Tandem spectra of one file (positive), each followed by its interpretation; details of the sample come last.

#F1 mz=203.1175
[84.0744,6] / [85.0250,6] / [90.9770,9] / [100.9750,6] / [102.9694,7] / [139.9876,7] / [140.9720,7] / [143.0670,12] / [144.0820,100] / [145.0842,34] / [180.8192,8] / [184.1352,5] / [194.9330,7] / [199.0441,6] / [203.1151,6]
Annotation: Ion formula probably C12H15N2O+. tR 3.0 min.
Structure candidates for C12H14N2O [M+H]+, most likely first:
N-Acetyltryptamine, CC(=O)NCCc1c[nH]c2ccccc12 26%
none of these 74%
Peak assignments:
144.0820: C10H10N+ loss of C2H5NO

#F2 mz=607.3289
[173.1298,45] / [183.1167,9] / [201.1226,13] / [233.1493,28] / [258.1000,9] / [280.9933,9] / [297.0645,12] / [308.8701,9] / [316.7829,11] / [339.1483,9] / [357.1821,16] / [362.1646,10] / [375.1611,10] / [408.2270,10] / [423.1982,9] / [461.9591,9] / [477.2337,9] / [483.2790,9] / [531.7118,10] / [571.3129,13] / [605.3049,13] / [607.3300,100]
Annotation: Not annotated. tR 2.5 min.

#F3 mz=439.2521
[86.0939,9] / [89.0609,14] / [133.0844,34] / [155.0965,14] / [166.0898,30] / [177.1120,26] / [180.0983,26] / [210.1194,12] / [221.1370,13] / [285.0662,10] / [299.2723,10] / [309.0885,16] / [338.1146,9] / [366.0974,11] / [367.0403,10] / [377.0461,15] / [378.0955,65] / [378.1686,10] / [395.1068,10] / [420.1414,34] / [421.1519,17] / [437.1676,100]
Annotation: Low-mass fragments fit 89.0609 C4H9O2+. tR 3.2 min.

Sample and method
Species: Homo sapiens
MS platform: impact
Time: day 6
Extract: ethanol-water (9:1)
Method: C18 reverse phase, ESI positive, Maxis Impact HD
Material: feces
Clinical group: healthy
Title: Malawi Legume Study
MassIVE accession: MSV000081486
